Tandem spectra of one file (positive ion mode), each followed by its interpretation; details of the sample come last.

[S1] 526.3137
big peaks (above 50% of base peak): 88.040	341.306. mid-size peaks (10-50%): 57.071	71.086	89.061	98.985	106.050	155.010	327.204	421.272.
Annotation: Ion formula C24H49NO9P+; adduct and structure open. Retention time: 1.8 min. Collision energy 40.

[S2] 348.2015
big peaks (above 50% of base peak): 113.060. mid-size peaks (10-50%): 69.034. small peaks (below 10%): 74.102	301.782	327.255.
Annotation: Tentatively Tetraethylene glycol dimethacrylate, C=C(C)C(=O)OCCOCCOCCOCCOC(=O)C(=C)C or a related isomer (C16H26O7, [M+NH4]+). Retention time: 1.6 min. Collision energy 40.
Structure candidates for C16H26O7 [M+NH4]+, most likely first: 0.33 Tetraethylene glycol dimethacrylate, C=C(C)C(=O)OCCOCCOCCOCCOC(=O)C(=C)C | 0.04 C=C(C)C(=O)OCCOCC(OCC)OCCOC(=O)C(=C)C | 0.63 none of these

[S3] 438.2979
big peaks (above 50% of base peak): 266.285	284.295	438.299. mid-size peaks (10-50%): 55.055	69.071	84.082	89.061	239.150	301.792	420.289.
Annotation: Mass differences fit H2O to 420.289. Fragments: 420.289 C21H43NO5P+, 84.082 C5H10N+. Ion formula C21H45NO6P+; adduct and structure open. Retention time: 1.7 min. Collision energy 40.

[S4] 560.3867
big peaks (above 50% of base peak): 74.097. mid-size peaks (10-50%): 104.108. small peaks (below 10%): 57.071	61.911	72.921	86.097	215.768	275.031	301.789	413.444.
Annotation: Small ions: 104.108 C5H14NO+, 86.097 C5H12N+, 74.097 C4H12N+. Often a marker: 104.108 (choline); isomers are possible. Retention time: 1.6 min. Collision energy 40.

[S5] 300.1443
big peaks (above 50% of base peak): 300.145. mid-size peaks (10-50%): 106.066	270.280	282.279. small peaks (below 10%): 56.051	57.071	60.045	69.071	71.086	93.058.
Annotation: Tentative composition C14H22NO6+. This spectrum alone may not be enough to confirm it. The spectrum may be mixed. Retention time: 1.6 min. Collision energy 40.
Structure candidates for C14H21NO6 [M+H]+, most likely first: 0.11 NCCc1ccc(OC2OC(CO)C(O)C(O)C2O)cc1 (in silico) | 0.89 none of these

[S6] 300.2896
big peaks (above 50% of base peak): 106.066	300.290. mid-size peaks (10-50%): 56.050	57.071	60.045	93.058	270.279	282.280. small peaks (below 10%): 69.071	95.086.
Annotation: Mass differences fit H2O to 282.280. Likely formula C18H37NO2 ([M+H]+, ion C18H38NO2+). Retention time: 1.6 min. Collision energy 40.

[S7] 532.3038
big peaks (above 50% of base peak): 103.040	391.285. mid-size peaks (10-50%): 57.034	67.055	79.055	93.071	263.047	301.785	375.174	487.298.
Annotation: Main product ions: 103.040 C4H7O3+, 93.071 C7H9+, 67.055 C5H7+, 57.034 C3H5O+. Ion formula C26H47NO8P+; adduct and structure open. Retention time: 1.8 min. Collision energy 40.

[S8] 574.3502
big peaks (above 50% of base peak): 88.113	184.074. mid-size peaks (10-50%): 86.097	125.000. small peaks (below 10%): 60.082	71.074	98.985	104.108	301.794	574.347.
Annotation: Tentative composition C29H53NO8P+. Retention time: 1.7 min. Collision energy 40.

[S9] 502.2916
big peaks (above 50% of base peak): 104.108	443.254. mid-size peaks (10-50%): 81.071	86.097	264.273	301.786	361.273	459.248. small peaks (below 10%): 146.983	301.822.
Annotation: Main product ions: 361.273 C21H38NaO3+, 104.108 C5H14NO+, 86.097 C5H12N+. Ion formula C23H46NNaO7P+; adduct and structure open. The spectrum may be mixed. Retention time: 1.7 min. Collision energy 40.

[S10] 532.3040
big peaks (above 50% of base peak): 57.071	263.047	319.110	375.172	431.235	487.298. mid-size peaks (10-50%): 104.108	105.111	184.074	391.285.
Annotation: Ion formula C26H47NO8P+; adduct and structure open. This scan alone may not settle the call. The spectrum may be mixed. Retention time: 1.6 min. Collision energy 40.

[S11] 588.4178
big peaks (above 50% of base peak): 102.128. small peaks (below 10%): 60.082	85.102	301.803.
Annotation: Small ions: 102.128 C6H16N+, 85.102 C6H13+. Tentative formulas, best first: C35H59NO4P+ 0.35. Retention time: 1.6 min. Collision energy 40.

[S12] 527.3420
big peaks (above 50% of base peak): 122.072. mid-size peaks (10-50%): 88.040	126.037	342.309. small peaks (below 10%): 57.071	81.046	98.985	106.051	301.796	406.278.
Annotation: Tentative composition C30H47N4O2S+. The spectrum may be mixed. Retention time: 1.7 min. Collision energy 40.
Structure candidates for C30H47N4O2S [M]+, most likely first: 0.12 CCCCCC=CCC=CCCCCCCCC(=O)OCCc1sc[n+](Cc2cnc(C)nc2N)c1C (in silico) | 0.88 none of these

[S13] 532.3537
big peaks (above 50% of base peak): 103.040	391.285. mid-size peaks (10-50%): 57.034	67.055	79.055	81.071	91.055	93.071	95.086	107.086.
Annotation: Small ions: 103.040 C4H7O3+, 93.071 C7H9+, 79.055 C6H7+. The spectrum may be mixed. Retention time: 1.7 min. Collision energy 40.

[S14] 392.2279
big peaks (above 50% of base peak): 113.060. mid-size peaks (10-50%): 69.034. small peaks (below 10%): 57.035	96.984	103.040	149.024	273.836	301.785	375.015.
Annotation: Tentatively C=C(C)C(=O)OCCOCCOCCOCCOCCOC(=O)C(=C)C or a related isomer (C18H30O8, [M+NH4]+). Retention time: 1.8 min. Collision energy 40.
Structure candidates for C18H30O8 [M+NH4]+, most likely first: 0.37 C=C(C)C(=O)OCCOCCOCCOCCOCCOC(=O)C(=C)C | 0.63 none of these

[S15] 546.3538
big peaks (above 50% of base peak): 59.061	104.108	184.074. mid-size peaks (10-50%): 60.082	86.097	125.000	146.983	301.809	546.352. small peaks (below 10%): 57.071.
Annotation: Ion formula C28H53NO7P+; adduct and structure open. Likely class: Glycerophospholipids. This scan alone may not settle the call. Retention time: 1.6 min. Collision energy 40.

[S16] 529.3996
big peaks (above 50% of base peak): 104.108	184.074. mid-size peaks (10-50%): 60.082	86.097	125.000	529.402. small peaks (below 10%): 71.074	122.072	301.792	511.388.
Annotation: Tentative formulas, best first: C32H53N2O4+ 0.89. Assuming C32H53N2O4+: peaks explained: 104.108 C5H14NO+, 86.097 C5H12N+, 60.082 C3H10N+. Retention time: 1.8 min. Collision energy 40.

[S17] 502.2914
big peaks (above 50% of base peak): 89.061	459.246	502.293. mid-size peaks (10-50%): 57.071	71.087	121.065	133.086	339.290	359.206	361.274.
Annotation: Mass differences fit C2H8NO4P to 361.274. Tentative composition C23H46NNaO7P+. This scan alone may not settle the call. Retention time: 1.7 min. Collision energy 40.

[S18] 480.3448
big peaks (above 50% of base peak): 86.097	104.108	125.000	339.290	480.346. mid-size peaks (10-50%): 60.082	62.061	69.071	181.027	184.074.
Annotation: Peaks explained: 104.108 C5H14NO+, 86.097 C5H12N+. Likely the lipid LPC O-16:1 (C24H50NO6P, [M+H]+). The spectrum may be mixed. Retention time: 1.7 min. Collision energy 40.

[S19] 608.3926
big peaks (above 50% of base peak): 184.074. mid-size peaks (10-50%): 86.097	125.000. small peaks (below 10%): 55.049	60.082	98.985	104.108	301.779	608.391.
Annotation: Tentatively the lipid PC 22:1;O (C30H58NO9P, [M+H]+). Retention time: 1.8 min. Collision energy 40.

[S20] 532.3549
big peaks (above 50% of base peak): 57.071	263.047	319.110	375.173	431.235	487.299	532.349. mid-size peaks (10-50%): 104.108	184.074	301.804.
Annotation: Mass differences fit C2H7N to 487.299. Small ions: 104.108 C5H14NO+, 57.071 C4H9+. Often a marker: 104.108 (choline); isomers are possible. Retention time: 1.7 min. Collision energy 40.

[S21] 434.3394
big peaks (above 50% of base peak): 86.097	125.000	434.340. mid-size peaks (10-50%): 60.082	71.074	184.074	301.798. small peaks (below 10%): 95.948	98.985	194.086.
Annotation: Likely formula C23H48NO4P ([M+H]+, ion C23H49NO4P+). Retention time: 1.7 min. Collision energy 40.
Structure candidates for C23H48NO4P [M+H]+, most likely first: 0.30 oleylphosphocholine, CCCCCCCCC=CCCCCCCCCOP(=O)([O-])OCC[N+](C)(C)C | 0.70 none of these

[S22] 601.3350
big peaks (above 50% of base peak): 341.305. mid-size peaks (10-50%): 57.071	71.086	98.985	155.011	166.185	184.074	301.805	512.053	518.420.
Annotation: Tentative composition C27H54O12P+. Retention time: 1.7 min. Collision energy 40.

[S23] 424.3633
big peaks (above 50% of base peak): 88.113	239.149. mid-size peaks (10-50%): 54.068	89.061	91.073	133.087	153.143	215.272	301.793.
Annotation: Ion formula C22H50NO6+; adduct and structure open. Retention time: 1.8 min. Collision energy 40.

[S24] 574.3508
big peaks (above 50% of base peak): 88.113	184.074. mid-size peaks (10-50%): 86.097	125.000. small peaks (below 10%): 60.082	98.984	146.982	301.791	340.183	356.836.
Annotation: Fragment formulas: 184.074 C5H15NO4P+, 125.000 C2H6O4P+, 98.984 H4O4P+, 88.113 C5H14N+, 86.097 C5H12N+, 60.082 C3H10N+. Tentative composition C29H53NO8P+. Retention time: 1.7 min. Collision energy 40.

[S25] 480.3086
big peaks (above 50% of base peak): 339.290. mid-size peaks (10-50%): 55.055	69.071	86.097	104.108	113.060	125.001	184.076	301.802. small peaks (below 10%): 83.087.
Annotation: Main product ions: 125.001 C2H6O4P+, 113.060 C6H9O2+, 104.108 C5H14NO+, 86.097 C5H12N+. Ion formula C23H47NO7P+; adduct and structure open. Retention time: 1.6 min. Collision energy 40.

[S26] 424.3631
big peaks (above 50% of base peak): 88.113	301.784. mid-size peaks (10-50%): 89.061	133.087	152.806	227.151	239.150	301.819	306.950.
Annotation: Tentative composition C22H50NO6+. Retention time: 1.7 min. Collision energy 40.

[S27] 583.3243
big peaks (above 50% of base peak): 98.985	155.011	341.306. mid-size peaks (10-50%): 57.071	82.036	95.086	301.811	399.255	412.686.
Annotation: Likely the lipid LPI 18:0 (C27H53O12P, [M+H-H2O]+). Retention time: 1.7 min. Collision energy 40.

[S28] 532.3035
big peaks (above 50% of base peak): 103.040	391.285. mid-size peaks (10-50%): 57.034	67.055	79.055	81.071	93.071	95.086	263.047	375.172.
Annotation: Ion formula C26H47NO8P+; adduct and structure open. Likely class: Glycerophospholipids. Retention time: 1.7 min. Collision energy 40.

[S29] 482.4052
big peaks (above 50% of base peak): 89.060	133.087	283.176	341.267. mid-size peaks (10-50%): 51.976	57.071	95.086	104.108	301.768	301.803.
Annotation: Ion formula C25H56NO7+; adduct and structure open. This scan alone may not settle the call. The spectrum may be mixed. Retention time: 1.7 min. Collision energy 40.

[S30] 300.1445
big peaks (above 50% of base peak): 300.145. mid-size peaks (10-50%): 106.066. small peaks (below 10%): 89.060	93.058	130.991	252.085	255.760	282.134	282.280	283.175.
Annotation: Small ions: 106.066 C7H8N+, 89.060 C4H9O2+. Tentative formulas, best first: C14H22NO6+ 0.86. The first would be C14H21NO6 as [M+H]+. Retention time: 1.8 min. Collision energy 40.

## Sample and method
Source: Homo sapiens; Rickettsia parkeri
Acquired on: Thermo Q Exactive HF hybrid Orbitrap
Study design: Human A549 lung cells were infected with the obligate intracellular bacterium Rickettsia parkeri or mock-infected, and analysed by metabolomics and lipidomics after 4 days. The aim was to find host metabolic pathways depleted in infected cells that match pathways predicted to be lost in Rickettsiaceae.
Sample: material: A549 cells; strain: A549; time: 4 days; treatment: Rickettsia parkeri infection
Study: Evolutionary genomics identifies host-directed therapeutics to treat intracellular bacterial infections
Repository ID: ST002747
